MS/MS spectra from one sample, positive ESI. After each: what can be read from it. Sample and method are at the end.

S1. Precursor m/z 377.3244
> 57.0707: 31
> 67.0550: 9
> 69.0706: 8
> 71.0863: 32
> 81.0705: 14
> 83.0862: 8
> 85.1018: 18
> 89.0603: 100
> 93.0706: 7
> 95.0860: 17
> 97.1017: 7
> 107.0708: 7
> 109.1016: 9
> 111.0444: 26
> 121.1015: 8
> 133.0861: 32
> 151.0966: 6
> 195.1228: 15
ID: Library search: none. Formula: undetermined. Small ions: 133.0861 C6H13O3+, 121.1015 C9H13+, 111.0444 C6H7O2+, 109.1016 C8H13+, 107.0708 C4H11O3+, 97.1017 C7H13+, 95.0860 C7H11+, 93.0706 C7H9+, 89.0603 C4H9O2+, 85.1018 C6H13+, 83.0862 C6H11+, 81.0705 C6H9+, 71.0863 C5H11+, 69.0706 C5H9+. Possible markers: 133.0861 (polyethylene glycol unit), 89.0603 (polyethylene glycol unit). tR 452 s.

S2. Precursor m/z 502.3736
> 57.0707: 13 C4H9+
> 71.0863: 37 C5H11+
> 85.1018: 32 C6H13+
> 87.0446: 10 C4H7O2+
> 89.0602: 100
> 121.0651: 53 C8H9O+
> 133.0861: 70
> 133.9679: 4
> 147.0806: 11 C10H11O+
> 165.0912: 37 C10H13O2+
> 177.1124: 18
> 209.1178: 17 C12H17O3+
> 247.2060: 26 C17H27O+
> 291.2319: 31
> 359.2059: 42
> 415.1827: 28
> 433.1925: 15
> 485.3449: 16
ID: Tentatively CCCCCCCCCc1ccc(OCCOCCOCCOCCOCCOCCO)cc1 or a related isomer (C27H48O7, [M+NH4]+). Likely class: Phenol ethers. tR 414 s.
Possible structures for C27H48O7 [M+NH4]+ (probability): CCCCCCCCCc1ccc(OCCOCCOCCOCCOCCOCCO)cc1 (41%); CCCCCCC(C)(C)c1ccc(OCCOCCOCCOCCOCCOCCO)cc1 (15%); CCCCCCCCCc1ccccc1OCCOCCOCCOCCOCCOCCO (5%); not listed (39%)

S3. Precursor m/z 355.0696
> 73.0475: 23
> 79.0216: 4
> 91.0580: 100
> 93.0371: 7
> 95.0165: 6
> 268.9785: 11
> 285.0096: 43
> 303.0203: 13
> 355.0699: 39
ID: Likely siloxane background ion. tR 430 s.

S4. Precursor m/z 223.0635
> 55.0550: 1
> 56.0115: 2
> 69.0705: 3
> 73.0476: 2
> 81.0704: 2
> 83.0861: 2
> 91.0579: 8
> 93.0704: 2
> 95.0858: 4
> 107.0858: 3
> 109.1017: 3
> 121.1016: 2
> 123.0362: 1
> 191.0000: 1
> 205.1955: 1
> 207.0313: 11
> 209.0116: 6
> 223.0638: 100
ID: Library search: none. Formula: undetermined. Small ions: 107.0858 C8H11+, 95.0858 C7H11+, 93.0704 C7H9+, 83.0861 C6H11+, 81.0704 C6H9+, 69.0705 C5H9+. tR 454 s.

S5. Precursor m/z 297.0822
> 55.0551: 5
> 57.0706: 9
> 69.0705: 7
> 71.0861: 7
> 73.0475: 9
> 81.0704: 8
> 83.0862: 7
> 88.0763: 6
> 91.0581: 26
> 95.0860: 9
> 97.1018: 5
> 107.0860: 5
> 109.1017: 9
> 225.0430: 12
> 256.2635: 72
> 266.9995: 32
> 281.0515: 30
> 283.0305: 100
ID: Probably not a sample metabolite as such: iron adduct ion, FeC10H25O4S+. tR 456 s.

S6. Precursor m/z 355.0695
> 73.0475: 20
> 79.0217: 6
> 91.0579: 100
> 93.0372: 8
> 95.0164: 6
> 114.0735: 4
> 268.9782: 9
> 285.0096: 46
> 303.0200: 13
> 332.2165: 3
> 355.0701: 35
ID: Likely siloxane background ion. tR 454 s.

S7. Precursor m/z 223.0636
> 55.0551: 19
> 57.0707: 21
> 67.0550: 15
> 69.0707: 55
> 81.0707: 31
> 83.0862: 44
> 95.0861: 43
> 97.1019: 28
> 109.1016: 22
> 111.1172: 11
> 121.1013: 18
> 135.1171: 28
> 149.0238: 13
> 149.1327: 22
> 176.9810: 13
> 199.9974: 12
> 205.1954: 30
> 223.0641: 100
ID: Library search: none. Formula: undetermined. Small ions: 97.1019 C7H13+, 95.0861 C7H11+, 83.0862 C6H11+, 81.0707 C6H9+, 69.0707 C5H9+, 67.0550 C5H7+. tR 408 s.

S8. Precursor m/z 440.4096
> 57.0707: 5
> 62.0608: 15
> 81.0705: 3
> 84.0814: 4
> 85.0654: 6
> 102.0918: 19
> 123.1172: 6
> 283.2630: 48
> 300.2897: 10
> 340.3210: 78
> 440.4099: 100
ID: C27H54NO3+; most likely C27H53NO3 as [M+H]+. No structure assigned. tR 422 s.

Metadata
Organism: Homo sapiens
Acquired on: Q Exactive
This injection: method: C18 reverse phase, positive mode, Q Exactive; material: cerebrospinal fluid; clinical group: Alzheimer's disease or chronic illness; extract: methanol-water (4:1)
Project: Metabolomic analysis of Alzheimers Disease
Keywords: Alzheimer's, Plasma, CSF
Repository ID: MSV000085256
